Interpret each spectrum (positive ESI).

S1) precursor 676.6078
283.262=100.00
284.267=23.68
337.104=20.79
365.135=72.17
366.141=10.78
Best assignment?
Likely CCCCCCCCCCCCCCCC(=O)OCCOCCOCCOCCOCCOCCCCCCCCCCCCC or a close isomer (C39H78O7, [M+NH4]+). Eluted at 10.8 min.

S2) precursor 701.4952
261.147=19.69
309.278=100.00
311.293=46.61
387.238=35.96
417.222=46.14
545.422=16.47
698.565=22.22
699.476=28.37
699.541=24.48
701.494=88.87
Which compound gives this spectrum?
Best ion formula, uncertain: C42H69O8+. A better scan would help confirm this. Eluted at 10.6 min.

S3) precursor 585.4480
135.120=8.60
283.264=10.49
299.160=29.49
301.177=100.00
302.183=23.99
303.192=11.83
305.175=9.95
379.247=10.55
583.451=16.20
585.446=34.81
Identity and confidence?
Best ion formula, uncertain: C37H61O5+. A better scan would help confirm this. Eluted at 11.1 min.

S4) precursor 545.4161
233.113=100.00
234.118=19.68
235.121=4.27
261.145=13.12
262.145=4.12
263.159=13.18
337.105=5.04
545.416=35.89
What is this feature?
Ion C32H58NaO5+, likely [M+Na]+ of C32H58O5; structure open. A better scan would help confirm this. Eluted at 10.9 min.
Peak formulas, by exact mass: 233.113: C12H18NaO3+; 261.145: C14H22NaO3+; 545.416: precursor

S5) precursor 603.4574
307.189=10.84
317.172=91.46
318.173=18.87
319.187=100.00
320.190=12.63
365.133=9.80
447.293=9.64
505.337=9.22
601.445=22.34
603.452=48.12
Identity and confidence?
Best ion formula, uncertain: C35H64NaO6+. Eluted at 11.0 min.
Peak formulas, by exact mass: 307.189: C18H27O4+; 317.172: C17H26NaO4+; 319.187: C17H28NaO4+; 603.452: precursor
Candidates for C35H64O6 [M+Na]+, with the chance of each: 10% Giganin, CCCCCCCCCCCCCCC(O)C(O)CCC=CCCC(O)CCCCCC(O)CC1=CC(C)OC1=O; 5% Murisolin, CCCCCCCCCCCCC(O)C1CCC(C(O)CCCCCCCCCCC(O)CC2=CC(C)OC2=O)O1; 4% CCCCCCCCCCCCCCC(O)C1CC(O)C(CCCCCCCCCC(O)CC2=CC(C)OC2=O)O1; 4% Corossoline, CCCCCCCCCCCCC(O)C1CCC(C(O)CCCCC(O)CCCCCCCC2=CC(C)OC2=O)O1; 3% Longifolicin, CCCCCCCCCCCCCCC(O)C1CCC(C(O)CCC(O)CCCCCCCC2=CC(C)OC2=O)O1; 74% not listed

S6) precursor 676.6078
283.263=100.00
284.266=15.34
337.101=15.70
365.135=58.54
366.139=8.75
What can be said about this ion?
Likely CCCCCCCCCCCCCCCC(=O)OCCOCCOCCOCCOCCOCCCCCCCCCCCCC or a close isomer (C39H78O7, [M+NH4]+). Eluted at 10.8 min.
Peak formulas, by exact mass: 283.263: C18H35O2+
Candidates for C39H78O7 [M+NH4]+, with the chance of each: 72% CCCCCCCCCCCCCCCC(=O)OCCOCCOCCOCCOCCOCCCCCCCCCCCCC; 28% not listed

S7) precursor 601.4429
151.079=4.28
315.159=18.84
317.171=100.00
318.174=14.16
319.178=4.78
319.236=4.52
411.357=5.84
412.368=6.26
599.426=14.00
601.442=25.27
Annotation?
Best ion formula, uncertain: C37H61O6+. A better scan would help confirm this. Some main peaks are unassigned, so the spectrum may be mixed. Eluted at 10.7 min.

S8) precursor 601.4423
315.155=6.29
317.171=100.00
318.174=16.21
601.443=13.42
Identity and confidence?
Best ion formula, uncertain: C37H61O6+. A better scan would help confirm this. Some main peaks are unassigned, so the spectrum may be mixed. Eluted at 10.8 min.

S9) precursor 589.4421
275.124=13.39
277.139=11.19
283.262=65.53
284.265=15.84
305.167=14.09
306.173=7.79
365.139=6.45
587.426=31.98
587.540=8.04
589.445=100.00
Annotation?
Best ion formula, uncertain: C36H61O6+. A better scan would help confirm this. Eluted at 11.3 min.

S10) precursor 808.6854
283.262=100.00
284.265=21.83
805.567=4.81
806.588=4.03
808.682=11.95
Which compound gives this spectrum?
[M+NH4]+ of C45H90O10; a weak lead is CCCCCCCCCCCCCCCC(=O)OCCOCCOCCOCCOCCOCCOCCOCCOCCCCCCCCCCCCC or something close to it. A better scan would help confirm this. Eluted at 10.6 min.
Peak formulas, by exact mass: 283.262: C18H35O2+; 808.682: precursor
Candidates for C45H90O10 [M+NH4]+, with the chance of each: 70% CCCCCCCCCCCCCCCC(=O)OCCOCCOCCOCCOCCOCCOCCOCCOCCCCCCCCCCCCC; 30% not listed

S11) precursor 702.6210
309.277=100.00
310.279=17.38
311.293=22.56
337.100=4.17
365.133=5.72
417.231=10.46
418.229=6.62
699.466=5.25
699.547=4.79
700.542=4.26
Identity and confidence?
Best ion formula, uncertain: C41H84NO7+. Eluted at 11.0 min.
Peak formulas, by exact mass: 309.277: C20H37O2+; 311.293: C20H39O2+

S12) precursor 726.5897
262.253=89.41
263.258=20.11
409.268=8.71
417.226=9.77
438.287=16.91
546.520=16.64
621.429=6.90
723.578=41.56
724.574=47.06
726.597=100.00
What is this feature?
The ion is C42H80NO8+. A better scan would help confirm this. Eluted at 11.2 min.

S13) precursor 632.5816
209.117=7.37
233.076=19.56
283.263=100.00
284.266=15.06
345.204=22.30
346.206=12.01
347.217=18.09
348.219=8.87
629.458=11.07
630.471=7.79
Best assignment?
[M+NH4]+ of C37H74O6; a weak lead is CCCCCCCCCCCCCCCC(=O)OCCOCCOCCOCCOCCCCCCCCCCCCC or something close to it. A better scan would help confirm this. Eluted at 11.0 min.
Peak formulas, by exact mass: 209.117: C12H17O3+; 283.263: C18H35O2+
Candidates for C37H74O6 [M+NH4]+, with the chance of each: 36% CCCCCCCCCCCCCCCC(=O)OCCOCCOCCOCCOCCCCCCCCCCCCC; 64% not listed

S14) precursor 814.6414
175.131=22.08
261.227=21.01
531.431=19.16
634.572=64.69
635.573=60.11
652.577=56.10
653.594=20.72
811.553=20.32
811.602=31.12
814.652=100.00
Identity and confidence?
Best ion formula, uncertain: C46H88NO10+. A better scan would help confirm this. Eluted at 10.6 min.

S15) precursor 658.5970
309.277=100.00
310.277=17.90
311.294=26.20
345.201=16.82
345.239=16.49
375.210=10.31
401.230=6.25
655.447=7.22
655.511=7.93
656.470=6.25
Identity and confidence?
Formula candidates: C39H80NO6+, score 0.19. Eluted at 11.3 min.

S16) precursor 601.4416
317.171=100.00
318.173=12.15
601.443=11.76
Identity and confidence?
Best ion formula, uncertain: C37H61O6+. A better scan would help confirm this. Some main peaks are unassigned, so the spectrum may be mixed. Eluted at 10.8 min.

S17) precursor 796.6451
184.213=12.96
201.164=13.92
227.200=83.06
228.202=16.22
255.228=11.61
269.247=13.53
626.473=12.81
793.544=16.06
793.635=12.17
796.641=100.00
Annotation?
No confident match or formula. Eluted at 11.3 min.

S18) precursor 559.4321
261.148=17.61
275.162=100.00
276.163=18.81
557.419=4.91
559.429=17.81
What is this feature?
Best ion formula, uncertain: C33H60NaO5+. Eluted at 10.9 min.
Peak formulas, by exact mass: 261.148: C16H21O3+; 559.429: precursor

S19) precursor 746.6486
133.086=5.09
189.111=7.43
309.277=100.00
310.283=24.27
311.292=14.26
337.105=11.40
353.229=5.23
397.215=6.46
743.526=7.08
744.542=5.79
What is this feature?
Best ion formula, uncertain: C43H88NO8+. This ion alone may not settle the call. Eluted at 10.6 min.
Peak formulas, by exact mass: 189.111: C9H17O4+; 309.277: C20H37O2+; 311.292: C20H39O2+; 353.229: C20H33O5+

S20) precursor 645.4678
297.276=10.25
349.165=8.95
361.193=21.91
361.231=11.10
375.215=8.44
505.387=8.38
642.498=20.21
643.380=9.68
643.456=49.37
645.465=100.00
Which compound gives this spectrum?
Not annotated. Eluted at 10.7 min.

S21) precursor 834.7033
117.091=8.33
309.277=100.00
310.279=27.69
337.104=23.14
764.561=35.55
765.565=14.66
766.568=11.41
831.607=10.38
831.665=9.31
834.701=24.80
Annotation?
Fragments with one fitting formula: 117.091 C6H13O2+. Eluted at 10.9 min.

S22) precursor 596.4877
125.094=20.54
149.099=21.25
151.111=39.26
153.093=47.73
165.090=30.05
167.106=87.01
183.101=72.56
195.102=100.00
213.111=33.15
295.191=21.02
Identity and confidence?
Ion C35H66NO6+, likely [M+NH4]+ of C35H62O6; structure open. Eluted at 10.8 min.
Peak formulas, by exact mass: 151.111: C10H15O+; 165.090: C10H13O2+; 167.106: C10H15O2+; 183.101: C10H15O3+; 195.102: C11H15O3+; 213.111: C11H17O4+; 295.191: C17H27O4+

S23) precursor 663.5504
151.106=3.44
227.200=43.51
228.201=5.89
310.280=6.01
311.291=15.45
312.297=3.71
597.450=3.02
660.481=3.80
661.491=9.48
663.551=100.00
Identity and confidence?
Best ion formula, uncertain: C41H75O6+. A better scan would help confirm this. Eluted at 11.4 min.
Peak formulas, by exact mass: 227.200: C14H27O2+; 663.551: precursor

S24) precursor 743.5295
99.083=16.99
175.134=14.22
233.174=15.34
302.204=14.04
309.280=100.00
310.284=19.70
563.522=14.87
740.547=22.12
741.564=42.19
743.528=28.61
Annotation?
No confident match or formula. Eluted at 11.2 min.

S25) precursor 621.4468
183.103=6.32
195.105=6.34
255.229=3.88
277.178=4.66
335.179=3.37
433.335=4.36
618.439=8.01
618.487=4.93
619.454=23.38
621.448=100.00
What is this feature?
Best ion formula, uncertain: C38H62NaO5+. This ion alone may not settle the call. Eluted at 10.9 min.

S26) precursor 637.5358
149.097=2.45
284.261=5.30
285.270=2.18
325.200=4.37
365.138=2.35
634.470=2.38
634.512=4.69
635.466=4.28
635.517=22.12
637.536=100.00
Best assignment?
Best ion formula, uncertain: C39H73O6+. A better scan would help confirm this. Eluted at 11.2 min.

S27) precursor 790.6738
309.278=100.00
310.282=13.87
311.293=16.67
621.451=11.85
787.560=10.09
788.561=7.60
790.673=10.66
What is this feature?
Best ion formula, uncertain: C45H92NO9+. Eluted at 10.9 min.
Peak formulas, by exact mass: 309.278: C20H37O2+; 311.293: C20H39O2+; 790.673: precursor
Candidates for C45H88O9 [M+NH4]+, with the chance of each: 13% CCCCCCCCC=CCCCCCCCC(=O)OCCOCCOCCOCCOCCOCCOCCOCCCCCCCCCCCCC (in silico); 87% not listed

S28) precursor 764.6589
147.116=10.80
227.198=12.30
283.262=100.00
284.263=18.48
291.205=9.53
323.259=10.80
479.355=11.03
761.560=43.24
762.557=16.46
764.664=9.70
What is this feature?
Fragments with one fitting formula: 147.116 C11H15+. Eluted at 11.4 min.

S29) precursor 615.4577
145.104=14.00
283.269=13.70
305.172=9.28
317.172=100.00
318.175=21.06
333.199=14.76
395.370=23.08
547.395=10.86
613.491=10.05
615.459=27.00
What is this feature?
Best ion formula, uncertain: C36H64NaO6+. A better scan would help confirm this. Eluted at 11.1 min.
Peak formulas, by exact mass: 317.172: C17H26NaO4+; 547.395: C31H56NaO6+ (loss of C5H8); 615.459: precursor

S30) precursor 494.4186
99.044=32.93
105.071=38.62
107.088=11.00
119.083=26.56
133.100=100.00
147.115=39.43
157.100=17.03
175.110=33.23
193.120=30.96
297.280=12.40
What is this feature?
Best ion formula, uncertain: C30H56NO4+. A better scan would help confirm this. Eluted at 10.8 min.

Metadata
Organism: Homo sapiens
Acquired on: maXis
Study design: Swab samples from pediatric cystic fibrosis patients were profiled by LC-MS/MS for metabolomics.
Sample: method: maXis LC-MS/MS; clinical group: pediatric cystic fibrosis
Data set: Pediatric CF samples
